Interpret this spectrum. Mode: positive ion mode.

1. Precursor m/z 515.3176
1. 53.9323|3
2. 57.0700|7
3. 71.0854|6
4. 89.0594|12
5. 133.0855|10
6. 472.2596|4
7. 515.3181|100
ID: Tentative composition C25H48NaO9+. This ion alone may not settle the call. tR 7.9 min.

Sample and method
Species: Mus musculus
Mass spectrometer: Q Exactive
Extract: 70% methanol
Genotype: Baat knockout
Material: feces
Title: BAAT knockout mouse metabolome
Accession: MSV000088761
